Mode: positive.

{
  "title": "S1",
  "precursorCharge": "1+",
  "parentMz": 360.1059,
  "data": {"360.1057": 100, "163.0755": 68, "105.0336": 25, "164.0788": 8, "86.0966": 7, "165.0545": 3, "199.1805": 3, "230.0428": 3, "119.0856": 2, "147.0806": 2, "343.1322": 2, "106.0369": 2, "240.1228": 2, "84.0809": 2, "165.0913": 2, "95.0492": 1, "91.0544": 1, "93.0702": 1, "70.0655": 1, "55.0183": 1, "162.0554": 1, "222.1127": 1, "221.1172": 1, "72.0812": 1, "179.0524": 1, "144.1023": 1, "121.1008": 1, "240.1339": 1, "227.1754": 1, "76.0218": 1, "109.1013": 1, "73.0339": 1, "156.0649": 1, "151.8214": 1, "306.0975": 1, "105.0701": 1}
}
Likely formula C16H19NO7 ([M+Na]+, ion C16H19NNaO7+). Another ion of the same compound would help confirm this. tR 1.3 min.
Assigned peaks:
m/z 86.0966 C5H12N+
m/z 105.0336 C7H5O+
m/z 163.0755 C10H11O2+
m/z 165.0545 C9H9O3+
m/z 230.0428 C10H9NNaO4+
m/z 360.1057 precursor

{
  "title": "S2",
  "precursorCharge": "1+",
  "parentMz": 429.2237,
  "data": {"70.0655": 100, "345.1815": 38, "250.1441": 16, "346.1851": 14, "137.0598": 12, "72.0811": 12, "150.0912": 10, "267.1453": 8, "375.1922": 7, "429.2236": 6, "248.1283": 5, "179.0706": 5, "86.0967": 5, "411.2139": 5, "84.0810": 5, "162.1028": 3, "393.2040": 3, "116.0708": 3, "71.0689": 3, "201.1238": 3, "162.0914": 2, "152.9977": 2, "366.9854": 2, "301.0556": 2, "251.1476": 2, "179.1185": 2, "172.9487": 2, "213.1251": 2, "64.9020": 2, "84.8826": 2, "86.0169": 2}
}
Likely formula C20H32N2O8 ([M+H]+, ion C20H33N2O8+). tR 0.9 min.
Possible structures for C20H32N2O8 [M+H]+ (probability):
COc1cc(CCC(=O)NCCCCNCC(=O)C(O)C(O)C(O)CO)ccc1O (in silico), p=0.22
something else, p=0.78
Assigned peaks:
m/z 70.0655 C4H8N+
m/z 72.0811 C4H10N+
m/z 84.0810 C5H10N+
m/z 86.0967 C5H12N+
m/z 137.0598 C8H9O2+
m/z 150.0912 C9H12NO+
m/z 179.0706 C10H11O3+
m/z 248.1283 C14H18NO3+
m/z 250.1441 C14H20NO3+
m/z 345.1815 C19H25N2O4+ (loss of CH8O4)
m/z 375.1922 C20H27N2O5+ (loss of 3 H2O)
m/z 411.2139 C20H31N2O7+ (loss of H2O)
m/z 429.2236 precursor

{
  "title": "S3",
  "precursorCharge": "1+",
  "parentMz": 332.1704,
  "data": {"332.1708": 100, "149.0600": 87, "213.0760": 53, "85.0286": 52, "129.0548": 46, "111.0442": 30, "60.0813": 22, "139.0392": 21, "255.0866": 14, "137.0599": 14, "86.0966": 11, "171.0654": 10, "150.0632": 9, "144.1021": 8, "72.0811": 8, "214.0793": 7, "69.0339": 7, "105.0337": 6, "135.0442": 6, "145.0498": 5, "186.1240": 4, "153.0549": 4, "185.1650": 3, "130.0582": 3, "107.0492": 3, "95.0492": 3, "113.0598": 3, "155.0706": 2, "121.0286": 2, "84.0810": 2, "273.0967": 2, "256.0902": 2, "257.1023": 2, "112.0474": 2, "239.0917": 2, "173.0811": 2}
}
Composition C15H26NO7+; not identified further. tR 0.8 min.
Assigned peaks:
m/z 60.0813 C3H10N+
m/z 69.0339 C4H5O+
m/z 72.0811 C4H10N+
m/z 85.0286 C4H5O2+
m/z 86.0966 C5H12N+
m/z 105.0337 C7H5O+
m/z 111.0442 C6H7O2+
m/z 129.0548 C6H9O3+
m/z 135.0442 C8H7O2+
m/z 137.0599 C8H9O2+
m/z 139.0392 C7H7O3+
m/z 144.1021 C7H14NO2+
m/z 145.0498 C6H9O4+
m/z 149.0600 C9H9O2+
m/z 153.0549 C8H9O3+
m/z 171.0654 C8H11O4+
m/z 213.0760 C10H13O5+
m/z 255.0866 C12H15O6+ (loss of C3H11NO)
m/z 332.1708 precursor

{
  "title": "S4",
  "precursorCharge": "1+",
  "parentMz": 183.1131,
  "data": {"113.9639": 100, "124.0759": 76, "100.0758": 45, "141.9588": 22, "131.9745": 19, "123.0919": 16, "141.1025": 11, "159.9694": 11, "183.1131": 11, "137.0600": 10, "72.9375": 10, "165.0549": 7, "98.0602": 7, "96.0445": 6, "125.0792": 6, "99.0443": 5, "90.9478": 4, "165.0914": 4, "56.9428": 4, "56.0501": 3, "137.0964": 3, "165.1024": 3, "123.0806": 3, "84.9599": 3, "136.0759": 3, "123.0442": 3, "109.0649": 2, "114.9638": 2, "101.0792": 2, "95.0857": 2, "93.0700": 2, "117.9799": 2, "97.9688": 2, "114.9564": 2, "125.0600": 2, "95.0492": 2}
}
Ion formula probably C9H15N2O2+. Another ion of the same compound would help confirm this. tR 0.9 min.
Assigned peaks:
m/z 96.0445 C5H6NO+ (loss of C4H9NO)
m/z 98.0602 C5H8NO+ (loss of C4H7NO)
m/z 99.0443 C5H7O2+ (loss of C4H8N2)
m/z 100.0758 C5H10NO+ (loss of C4H5NO)
m/z 123.0919 C7H11N2+ (loss of C2H4O2)
m/z 124.0759 C7H10NO+ (loss of C2H5NO)
m/z 137.0600 C8H9O2+ (loss of CH6N2)
m/z 141.1025 C7H13N2O+ (loss of C2H2O)
m/z 183.1131 precursor

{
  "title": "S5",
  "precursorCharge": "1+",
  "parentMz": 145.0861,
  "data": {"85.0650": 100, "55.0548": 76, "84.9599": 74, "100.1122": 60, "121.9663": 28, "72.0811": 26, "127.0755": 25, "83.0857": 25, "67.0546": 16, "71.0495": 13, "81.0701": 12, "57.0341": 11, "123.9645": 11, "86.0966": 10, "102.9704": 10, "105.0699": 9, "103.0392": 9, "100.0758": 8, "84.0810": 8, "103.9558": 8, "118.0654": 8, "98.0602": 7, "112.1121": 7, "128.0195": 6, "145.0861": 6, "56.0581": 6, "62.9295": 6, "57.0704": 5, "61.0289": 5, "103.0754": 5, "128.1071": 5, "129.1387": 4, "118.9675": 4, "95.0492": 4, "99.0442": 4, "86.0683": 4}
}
Mass differences fit H2O to 127.0755, C2H4O2 to 85.0650, CH2O2 + H2O to 81.0701. Small ions: 127.0755 C7H11O2+, 103.0392 C4H7O3+, 100.0758 C5H10NO+, 98.0602 C5H8NO+, 85.0650 C5H9O+, 84.0810 C5H10N+, 83.0857 C6H11+, 81.0701 C6H9+, 72.0811 C4H10N+, 71.0495 C4H7O+, 67.0546 C5H7+, 57.0704 C4H9+, 57.0341 C3H5O+, 55.0548 C4H7+. tR 0.7 min.

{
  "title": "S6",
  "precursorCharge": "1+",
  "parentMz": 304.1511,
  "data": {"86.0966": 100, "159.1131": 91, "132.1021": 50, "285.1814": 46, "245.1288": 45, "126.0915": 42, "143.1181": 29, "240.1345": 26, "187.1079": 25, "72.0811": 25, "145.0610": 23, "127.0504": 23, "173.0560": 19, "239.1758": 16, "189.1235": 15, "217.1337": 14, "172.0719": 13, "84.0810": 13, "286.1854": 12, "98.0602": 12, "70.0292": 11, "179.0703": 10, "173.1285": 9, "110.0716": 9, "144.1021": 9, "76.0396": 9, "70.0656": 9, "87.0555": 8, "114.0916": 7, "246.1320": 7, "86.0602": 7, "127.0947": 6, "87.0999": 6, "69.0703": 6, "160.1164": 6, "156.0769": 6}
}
Likely formula C12H21N3O6 ([M+H]+, ion C12H22N3O6+). A better scan would help confirm this. tR 0.8 min.
Assigned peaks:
m/z 69.0703 C5H9+
m/z 70.0292 C3H4NO+
m/z 70.0656 C4H8N+
m/z 72.0811 C4H10N+
m/z 76.0396 C2H6NO2+
m/z 84.0810 C5H10N+
m/z 86.0602 C4H8NO+
m/z 86.0966 C5H12N+
m/z 87.0555 C3H7N2O+
m/z 98.0602 C5H8NO+
m/z 110.0716 C5H8N3+
m/z 114.0916 C6H12NO+
m/z 126.0915 C7H12NO+
m/z 127.0504 C5H7N2O2+
m/z 132.1021 C6H14NO2+
m/z 143.1181 C7H15N2O+
m/z 144.1021 C7H14NO2+
m/z 145.0610 C5H9N2O3+
m/z 156.0769 C6H10N3O2+
m/z 159.1131 C7H15N2O2+
m/z 172.0719 C6H10N3O3+
m/z 173.0560 C6H9N2O4+
m/z 173.1285 C8H17N2O2+
m/z 179.0703 C10H11O3+
m/z 187.1079 C8H15N2O3+
m/z 189.1235 C8H17N2O3+
m/z 240.1345 C11H18N3O3+ (loss of CH2O2 + H2O)

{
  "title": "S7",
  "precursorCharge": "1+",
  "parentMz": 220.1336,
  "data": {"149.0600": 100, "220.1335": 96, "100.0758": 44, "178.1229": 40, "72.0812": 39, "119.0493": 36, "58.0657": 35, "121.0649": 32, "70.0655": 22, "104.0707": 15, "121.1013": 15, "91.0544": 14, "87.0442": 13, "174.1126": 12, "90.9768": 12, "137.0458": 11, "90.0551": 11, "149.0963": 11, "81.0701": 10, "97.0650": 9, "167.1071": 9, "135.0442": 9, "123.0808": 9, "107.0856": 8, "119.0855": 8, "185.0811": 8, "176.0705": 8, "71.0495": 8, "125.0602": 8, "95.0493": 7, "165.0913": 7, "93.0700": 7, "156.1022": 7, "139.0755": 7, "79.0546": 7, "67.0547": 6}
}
Likely formula C13H17NO2 ([M+H]+, ion C13H18NO2+). tR 0.9 min.
Assigned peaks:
m/z 58.0657 C3H8N+
m/z 67.0547 C5H7+
m/z 70.0655 C4H8N+
m/z 71.0495 C4H7O+
m/z 72.0812 C4H10N+
m/z 79.0546 C6H7+
m/z 81.0701 C6H9+
m/z 87.0442 C4H7O2+
m/z 90.0551 C3H8NO2+
m/z 91.0544 C7H7+
m/z 93.0700 C7H9+
m/z 95.0493 C6H7O+
m/z 97.0650 C6H9O+
m/z 100.0758 C5H10NO+
m/z 104.0707 C4H10NO2+
m/z 107.0856 C8H11+
m/z 119.0493 C8H7O+
m/z 119.0855 C9H11+
m/z 121.0649 C8H9O+ (loss of C5H9NO)
m/z 123.0808 C8H11O+ (loss of C5H7NO)
m/z 125.0602 C7H9O2+ (loss of C6H9N)
m/z 135.0442 C8H7O2+ (loss of C5H11N)
m/z 139.0755 C8H11O2+ (loss of C5H7N)
m/z 149.0600 C9H9O2+ (loss of C4H9N)
m/z 149.0963 C10H13O+ (loss of C3H5NO)
m/z 156.1022 C8H14NO2+ (loss of C5H4)
m/z 165.0913 C10H13O2+ (loss of C3H5N)
m/z 167.1071 C10H15O2+ (loss of C3H3N)
m/z 176.0705 C10H10NO2+ (loss of C3H8)
m/z 178.1229 C11H16NO+ (loss of C2H2O)
m/z 220.1335 precursor

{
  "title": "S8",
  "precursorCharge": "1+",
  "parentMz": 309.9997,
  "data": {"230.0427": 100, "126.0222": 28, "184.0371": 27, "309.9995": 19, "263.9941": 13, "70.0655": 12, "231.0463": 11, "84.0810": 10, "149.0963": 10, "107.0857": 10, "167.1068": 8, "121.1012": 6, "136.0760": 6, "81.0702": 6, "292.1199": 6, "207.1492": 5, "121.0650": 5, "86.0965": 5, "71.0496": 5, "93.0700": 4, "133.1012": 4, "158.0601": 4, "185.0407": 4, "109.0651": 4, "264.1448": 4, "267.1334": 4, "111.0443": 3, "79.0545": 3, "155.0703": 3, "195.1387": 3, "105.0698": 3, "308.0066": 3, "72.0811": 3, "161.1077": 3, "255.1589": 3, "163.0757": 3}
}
Ion formula probably C10H9NNaO7S+. Another ion of the same compound would help confirm this. tR 1.2 min.
Assigned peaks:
m/z 71.0496 C4H7O+
m/z 93.0700 C7H9+
m/z 121.0650 C8H9O+
m/z 184.0371 C9H7NNaO2+
m/z 230.0427 C10H9NNaO4+ (loss of SO3)
m/z 263.9941 C9H7NNaO5S+ (loss of CH2O2)
m/z 309.9995 precursor

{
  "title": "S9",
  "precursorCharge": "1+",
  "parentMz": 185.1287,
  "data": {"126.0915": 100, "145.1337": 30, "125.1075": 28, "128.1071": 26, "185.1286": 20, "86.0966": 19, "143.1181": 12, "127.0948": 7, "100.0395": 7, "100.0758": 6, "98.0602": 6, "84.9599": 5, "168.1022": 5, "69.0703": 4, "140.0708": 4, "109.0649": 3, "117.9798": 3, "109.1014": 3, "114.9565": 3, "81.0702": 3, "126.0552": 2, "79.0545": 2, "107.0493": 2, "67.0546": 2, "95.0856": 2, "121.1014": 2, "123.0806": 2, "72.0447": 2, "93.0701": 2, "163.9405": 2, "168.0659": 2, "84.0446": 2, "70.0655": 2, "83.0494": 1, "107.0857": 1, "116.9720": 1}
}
Composition C9H17N2O2+; not identified further. A better scan would help confirm this. tR 0.7 min.
Assigned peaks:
m/z 86.0966 C5H12N+ (loss of C4H5NO2)
m/z 98.0602 C5H8NO+ (loss of C4H9NO)
m/z 100.0395 C4H6NO2+ (loss of C5H11N)
m/z 100.0758 C5H10NO+ (loss of C4H7NO)
m/z 125.1075 C7H13N2+ (loss of C2H4O2)
m/z 126.0915 C7H12NO+ (loss of C2H5NO)
m/z 128.1071 C7H14NO+ (loss of C2H3NO)
m/z 143.1181 C7H15N2O+ (loss of C2H2O)
m/z 168.1022 C9H14NO2+ (loss of NH3)
m/z 185.1286 precursor

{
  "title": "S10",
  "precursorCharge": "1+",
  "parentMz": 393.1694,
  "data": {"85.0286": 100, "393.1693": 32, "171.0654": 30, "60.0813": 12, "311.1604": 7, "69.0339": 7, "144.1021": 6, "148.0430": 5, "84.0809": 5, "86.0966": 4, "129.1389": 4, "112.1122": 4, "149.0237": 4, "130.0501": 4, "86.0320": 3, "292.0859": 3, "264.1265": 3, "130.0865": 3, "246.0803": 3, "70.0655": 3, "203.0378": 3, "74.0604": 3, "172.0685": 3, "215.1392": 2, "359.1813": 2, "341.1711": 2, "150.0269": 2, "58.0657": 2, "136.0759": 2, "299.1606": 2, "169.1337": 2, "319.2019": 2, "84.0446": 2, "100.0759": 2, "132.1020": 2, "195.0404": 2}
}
Tentative formulas, best first: C16H29N2O7S+ 0.54. If right, neutral C16H28N2O7S, [M+H]+. If C16H29N2O7S+: main product ions: 311.1604 C15H23N2O5+, 171.0654 C8H11O4+, 148.0430 C5H10NO2S+, 144.1021 C7H14NO2+, 129.1389 C7H17N2+, 86.0966 C5H12N+, 85.0286 C4H5O2+, 84.0809 C5H10N+, 69.0339 C4H5O+, 60.0813 C3H10N+. tR 0.8 min.

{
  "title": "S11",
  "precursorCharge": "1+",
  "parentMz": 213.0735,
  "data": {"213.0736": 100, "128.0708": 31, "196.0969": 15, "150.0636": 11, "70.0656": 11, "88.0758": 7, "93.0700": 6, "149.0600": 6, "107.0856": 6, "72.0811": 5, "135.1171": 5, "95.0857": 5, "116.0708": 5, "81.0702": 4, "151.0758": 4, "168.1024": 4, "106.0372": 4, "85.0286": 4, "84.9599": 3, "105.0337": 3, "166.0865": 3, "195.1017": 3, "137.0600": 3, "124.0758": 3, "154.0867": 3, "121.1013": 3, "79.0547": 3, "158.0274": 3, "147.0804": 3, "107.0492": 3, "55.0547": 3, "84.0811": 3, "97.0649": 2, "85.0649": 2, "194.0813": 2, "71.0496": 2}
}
Small ions: 97.0649 C6H9O+, 85.0649 C5H9O+, 85.0286 C4H5O2+, 81.0702 C6H9+, 71.0496 C4H7O+, 70.0656 C4H8N+, 55.0547 C4H7+. Possible markers: 70.0656 (proline immonium). tR 1.0 min.

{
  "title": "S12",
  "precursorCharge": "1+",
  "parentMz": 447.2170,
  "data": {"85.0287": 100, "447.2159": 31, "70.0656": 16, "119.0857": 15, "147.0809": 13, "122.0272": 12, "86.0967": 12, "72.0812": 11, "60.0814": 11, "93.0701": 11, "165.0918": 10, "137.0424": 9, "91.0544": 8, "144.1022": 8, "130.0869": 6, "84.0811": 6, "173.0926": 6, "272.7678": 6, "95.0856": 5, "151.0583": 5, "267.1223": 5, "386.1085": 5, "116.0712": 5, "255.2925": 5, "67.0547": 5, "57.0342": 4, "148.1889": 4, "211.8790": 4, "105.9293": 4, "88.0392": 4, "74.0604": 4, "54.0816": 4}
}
Small ions: 173.0926 C7H13N2O3+, 144.1022 C7H14NO2+, 130.0869 C6H12NO2+, 119.0857 C9H11+, 95.0856 C7H11+, 93.0701 C7H9+, 91.0544 C7H7+, 86.0967 C5H12N+, 85.0287 C4H5O2+, 84.0811 C5H10N+, 72.0812 C4H10N+, 70.0656 C4H8N+, 60.0814 C3H10N+. Possible markers: 85.0287 (the acylcarnitine marker), 70.0656 (proline immonium). Tentative formulas, best first: C20H35N2O7S+ 0.17. tR 1.2 min.

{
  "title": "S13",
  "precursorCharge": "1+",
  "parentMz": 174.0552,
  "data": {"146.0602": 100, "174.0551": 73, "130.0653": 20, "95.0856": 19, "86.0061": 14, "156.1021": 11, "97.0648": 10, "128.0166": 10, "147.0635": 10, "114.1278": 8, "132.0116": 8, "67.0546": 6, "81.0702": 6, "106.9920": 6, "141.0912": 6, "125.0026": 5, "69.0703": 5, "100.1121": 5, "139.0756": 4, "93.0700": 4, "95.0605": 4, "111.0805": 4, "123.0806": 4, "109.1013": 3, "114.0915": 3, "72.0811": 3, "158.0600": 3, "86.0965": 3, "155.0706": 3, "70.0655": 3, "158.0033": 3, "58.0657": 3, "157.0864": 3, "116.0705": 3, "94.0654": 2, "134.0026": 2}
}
Likely formula C10H7NO2 ([M+H]+, ion C10H8NO2+). A better scan would help confirm this. tR 1.3 min.
Possible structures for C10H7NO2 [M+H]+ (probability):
2-quinolinecarboxylic acid, O=C(O)c1ccc2ccccc2n1, p=0.17
something else, p=0.83
Assigned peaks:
m/z 130.0653 C9H8N+ (loss of CO2)
m/z 146.0602 C9H8NO+ (loss of CO)
m/z 174.0551 precursor

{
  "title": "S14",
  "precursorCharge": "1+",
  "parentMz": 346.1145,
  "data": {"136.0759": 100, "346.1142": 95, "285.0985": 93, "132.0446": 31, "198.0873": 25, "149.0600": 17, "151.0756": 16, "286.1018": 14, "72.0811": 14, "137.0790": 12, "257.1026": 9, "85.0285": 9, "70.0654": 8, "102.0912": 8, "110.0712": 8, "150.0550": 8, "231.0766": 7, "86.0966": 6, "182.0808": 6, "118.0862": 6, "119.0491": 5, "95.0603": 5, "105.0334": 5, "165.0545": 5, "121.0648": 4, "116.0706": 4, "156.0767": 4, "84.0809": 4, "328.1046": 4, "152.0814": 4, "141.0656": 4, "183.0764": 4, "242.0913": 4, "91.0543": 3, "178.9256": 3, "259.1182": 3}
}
Small ions: 151.0756 C9H11O2+, 136.0759 C8H10NO+, 118.0862 C5H12NO2+, 110.0712 C5H8N3+, 102.0912 C5H12NO+, 86.0966 C5H12N+, 85.0285 C4H5O2+, 72.0811 C4H10N+, 70.0654 C4H8N+. Possible markers: 136.0759 (tyrosine immonium). Tentative formulas, best first: C11H22N3NaO6P+ 0.46. tR 1.1 min.

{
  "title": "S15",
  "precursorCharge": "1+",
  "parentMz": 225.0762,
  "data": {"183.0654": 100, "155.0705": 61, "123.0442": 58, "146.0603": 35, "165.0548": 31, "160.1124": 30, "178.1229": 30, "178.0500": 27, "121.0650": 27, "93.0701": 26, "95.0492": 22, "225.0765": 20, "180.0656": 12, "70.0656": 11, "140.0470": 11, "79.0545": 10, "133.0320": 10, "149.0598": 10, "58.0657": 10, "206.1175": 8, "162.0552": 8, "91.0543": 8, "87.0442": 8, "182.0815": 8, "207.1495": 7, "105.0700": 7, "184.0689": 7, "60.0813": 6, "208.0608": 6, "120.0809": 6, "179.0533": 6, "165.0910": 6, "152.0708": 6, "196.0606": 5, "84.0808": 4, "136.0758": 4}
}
Mass differences fit C2H2O to 183.0654, C2H4O2 to 165.0548. Small ions: 155.0705 C8H11O3+, 152.0708 C8H10NO2+, 123.0442 C7H7O2+, 121.0650 C8H9O+, 120.0809 C8H10N+, 105.0700 C8H9+, 95.0492 C6H7O+, 93.0701 C7H9+, 91.0543 C7H7+, 87.0442 C4H7O2+, 79.0545 C6H7+, 70.0656 C4H8N+, 60.0813 C3H10N+, 58.0657 C3H8N+. tR 0.8 min.

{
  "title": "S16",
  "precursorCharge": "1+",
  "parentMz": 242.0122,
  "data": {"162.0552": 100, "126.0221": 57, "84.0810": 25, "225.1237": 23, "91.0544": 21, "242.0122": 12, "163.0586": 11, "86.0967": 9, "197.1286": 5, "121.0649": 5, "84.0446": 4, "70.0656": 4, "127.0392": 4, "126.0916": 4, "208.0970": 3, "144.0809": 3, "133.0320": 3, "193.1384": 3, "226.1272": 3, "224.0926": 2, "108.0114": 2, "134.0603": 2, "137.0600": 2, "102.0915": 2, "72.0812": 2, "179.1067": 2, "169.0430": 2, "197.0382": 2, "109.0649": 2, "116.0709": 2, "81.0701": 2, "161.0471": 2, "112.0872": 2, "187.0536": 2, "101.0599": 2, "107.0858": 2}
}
Likely formula C9H7NO5S ([M+H]+, ion C9H8NO5S+). tR 1.2 min.
Assigned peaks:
m/z 91.0544 C7H7+
m/z 162.0552 C9H8NO2+ (loss of SO3)
m/z 242.0122 precursor

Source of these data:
Organism: Mus musculus
Mass spectrometer: Q Exactive
Study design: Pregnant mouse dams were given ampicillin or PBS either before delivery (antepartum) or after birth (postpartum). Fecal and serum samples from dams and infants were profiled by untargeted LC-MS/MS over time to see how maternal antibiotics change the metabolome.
Material: feces
Method: C18 positive mode DDA Q Exactive
Data set: Maternal Infant Mouse Antibiotics
